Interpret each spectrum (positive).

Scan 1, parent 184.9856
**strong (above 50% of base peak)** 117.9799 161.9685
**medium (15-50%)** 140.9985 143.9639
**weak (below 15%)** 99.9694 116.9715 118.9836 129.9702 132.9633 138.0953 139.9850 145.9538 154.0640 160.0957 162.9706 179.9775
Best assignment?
Likely inorganic or metal-containing ion. tR 12.3 min.

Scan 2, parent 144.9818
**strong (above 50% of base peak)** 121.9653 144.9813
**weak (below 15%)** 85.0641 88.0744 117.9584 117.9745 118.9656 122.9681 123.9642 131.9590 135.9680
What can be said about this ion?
Likely inorganic or metal-containing ion. tR 12.3 min.

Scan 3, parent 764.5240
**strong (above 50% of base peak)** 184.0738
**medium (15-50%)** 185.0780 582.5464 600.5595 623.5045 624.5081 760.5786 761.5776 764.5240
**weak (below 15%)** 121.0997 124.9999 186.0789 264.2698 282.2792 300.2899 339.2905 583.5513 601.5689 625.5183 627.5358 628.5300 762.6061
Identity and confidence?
Tentative composition C43H75NO8P+. tR 12.4 min.

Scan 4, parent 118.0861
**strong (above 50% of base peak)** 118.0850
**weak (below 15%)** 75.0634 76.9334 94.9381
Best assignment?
Tentative composition C5H12NO2+. This scan alone may not settle the call. tR 12.5 min.

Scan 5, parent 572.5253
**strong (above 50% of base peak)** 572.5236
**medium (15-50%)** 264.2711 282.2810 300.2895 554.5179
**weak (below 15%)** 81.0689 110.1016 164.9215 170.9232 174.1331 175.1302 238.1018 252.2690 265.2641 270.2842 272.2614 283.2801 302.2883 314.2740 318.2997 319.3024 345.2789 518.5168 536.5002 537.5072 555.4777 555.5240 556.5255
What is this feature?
Composition C34H70NO5+; not identified further. This scan alone may not settle the call. tR 12.6 min.

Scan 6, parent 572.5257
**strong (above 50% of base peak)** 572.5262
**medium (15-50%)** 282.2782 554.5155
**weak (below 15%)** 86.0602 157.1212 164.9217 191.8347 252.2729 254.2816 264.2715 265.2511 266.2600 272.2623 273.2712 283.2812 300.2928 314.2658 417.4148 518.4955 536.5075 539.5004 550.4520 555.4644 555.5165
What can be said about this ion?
Composition C34H70NO5+; not identified further. This scan alone may not settle the call. tR 12.6 min.

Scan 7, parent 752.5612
**strong (above 50% of base peak)** 184.0740 [C5H15NO4P+]
**medium (15-50%)** 361.2752 392.2947 [C27H38NO+] 752.5582 [C43H79NO7P+ precursor]
**weak (below 15%)** 119.0877 125.0017 294.3140 307.3014 330.2809 362.2795 393.2957 484.2828 [C25H43NO6P+] 608.5136 611.5447 612.5391 749.5249 750.5364
What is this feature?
Composition C43H79NO7P+; not identified further. Likely class: Glycerophospholipids. This scan alone may not settle the call. tR 12.7 min.

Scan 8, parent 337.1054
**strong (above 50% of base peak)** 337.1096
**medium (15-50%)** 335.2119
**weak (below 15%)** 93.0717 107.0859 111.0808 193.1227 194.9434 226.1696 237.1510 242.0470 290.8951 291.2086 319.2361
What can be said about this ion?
Fragments with one fitting formula: 111.0808 C7H11O+, 107.0859 C8H11+. No confident formula. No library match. tR 12.8 min.

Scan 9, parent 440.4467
**strong (above 50% of base peak)** 440.4462 [C28H58NO2+ precursor]
**medium (15-50%)** 241.2167 [C15H29O2+] 244.2631 [C15H34NO+]
**weak (below 15%)** 87.0436 [C4H7O2+] 97.0630 125.0938 133.9772 169.0173 185.0059 188.1095 189.0075 197.0818 199.9647 226.2536 [C15H32N+] 227.2594 237.0827 239.1466 242.2085 245.2653 259.1093 267.2733 272.2927 335.1554 337.1658 337.2741 417.2806 427.5259 438.2671
Which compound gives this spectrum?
Tentative composition C28H58NO2+. tR 12.9 min.

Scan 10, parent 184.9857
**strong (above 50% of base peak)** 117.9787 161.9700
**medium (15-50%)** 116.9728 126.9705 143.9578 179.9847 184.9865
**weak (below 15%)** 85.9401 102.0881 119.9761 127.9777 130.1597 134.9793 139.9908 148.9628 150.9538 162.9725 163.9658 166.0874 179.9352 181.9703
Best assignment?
Likely inorganic or metal-containing ion. tR 12.9 min.

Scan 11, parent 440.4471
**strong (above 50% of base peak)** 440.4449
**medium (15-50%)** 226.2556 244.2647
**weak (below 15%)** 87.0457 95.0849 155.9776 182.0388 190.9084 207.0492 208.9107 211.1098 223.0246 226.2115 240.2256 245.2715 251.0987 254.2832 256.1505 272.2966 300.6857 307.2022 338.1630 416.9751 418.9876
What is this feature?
Tentative composition C28H58NO2+. tR 12.9 min.

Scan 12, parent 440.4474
**strong (above 50% of base peak)** 244.2638 [C15H34NO+] 440.4486 [C28H58NO2+ precursor]
**weak (below 15%)** 99.0594 133.9772 143.0782 195.1061 215.7851 225.0589 226.2555 227.2629 230.9378 241.2180 244.0475 245.2699 267.2639 273.1071 306.9627 416.9966 422.4344 [C28H56NO+ loss of H2O]
Identity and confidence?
Tentative composition C28H58NO2+. This scan alone may not settle the call. tR 12.9 min.

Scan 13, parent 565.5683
**strong (above 50% of base peak)** 282.2795 [C18H36NO+] 310.3114 [C20H40NO+] 565.5670 [C36H73N2O2+ precursor]
**medium (15-50%)** 283.2827 299.3049 [C18H39N2O+] 311.3146 327.3408
**weak (below 15%)** 281.2933 282.2215 300.3053 309.3277 328.3421 562.3223 563.3847 563.4338
Annotation?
Tentatively N-[2-(hexadecanoylamino)ethyl]octadecanamide, CCCCCCCCCCCCCCCCCC(=O)NCCNC(=O)CCCCCCCCCCCCCCC or a related isomer (C36H72N2O2, [M+H]+). tR 12.9 min.
Structure candidates for C36H72N2O2 [M+H]+, most likely first: N-[2-(hexadecanoylamino)ethyl]octadecanamide, CCCCCCCCCCCCCCCCCC(=O)NCCNC(=O)CCCCCCCCCCCCCCC: 42%; something else: 58%

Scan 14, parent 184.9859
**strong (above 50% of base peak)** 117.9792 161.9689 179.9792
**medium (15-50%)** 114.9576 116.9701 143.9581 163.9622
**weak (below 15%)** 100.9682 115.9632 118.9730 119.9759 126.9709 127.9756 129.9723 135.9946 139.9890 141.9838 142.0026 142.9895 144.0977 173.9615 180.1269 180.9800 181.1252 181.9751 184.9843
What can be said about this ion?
Likely inorganic or metal-containing ion. tR 12.9 min.

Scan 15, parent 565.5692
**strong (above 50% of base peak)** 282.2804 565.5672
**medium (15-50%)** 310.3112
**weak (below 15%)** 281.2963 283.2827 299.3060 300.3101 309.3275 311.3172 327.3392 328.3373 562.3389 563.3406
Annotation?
Composition C36H73N2O2+; not identified further. tR 12.9 min.

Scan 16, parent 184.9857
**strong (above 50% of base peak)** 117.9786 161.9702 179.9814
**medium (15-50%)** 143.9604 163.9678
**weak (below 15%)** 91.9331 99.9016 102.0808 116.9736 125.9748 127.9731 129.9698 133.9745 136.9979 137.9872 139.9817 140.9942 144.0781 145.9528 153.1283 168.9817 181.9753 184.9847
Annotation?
Likely inorganic or metal-containing ion. tR 12.9 min.

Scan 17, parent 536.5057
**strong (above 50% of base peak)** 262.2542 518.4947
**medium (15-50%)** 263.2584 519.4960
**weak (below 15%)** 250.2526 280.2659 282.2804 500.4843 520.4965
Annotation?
Composition C34H66NO3+; not identified further. tR 12.9 min.

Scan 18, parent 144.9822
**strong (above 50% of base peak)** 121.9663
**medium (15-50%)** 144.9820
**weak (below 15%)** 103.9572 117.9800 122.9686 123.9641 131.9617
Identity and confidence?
Likely inorganic or metal-containing ion. tR 13.0 min.

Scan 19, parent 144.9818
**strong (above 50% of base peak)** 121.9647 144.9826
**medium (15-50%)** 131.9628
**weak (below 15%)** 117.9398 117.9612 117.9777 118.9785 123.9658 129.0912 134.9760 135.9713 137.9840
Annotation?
Likely inorganic or metal-containing ion. tR 13.0 min.

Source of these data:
Organism or sample type: Mus musculus
Instrument: Bruker impact HD (Q-TOF)
Preparation in this study: Tissue and biofluid extracts analysed by LC-MS/MS on a Bruker impact HD Q-TOF.
Sample metadata: treatment: saline (vehicle control); time: embryonic day 17.5; material: maternal small intestine
Data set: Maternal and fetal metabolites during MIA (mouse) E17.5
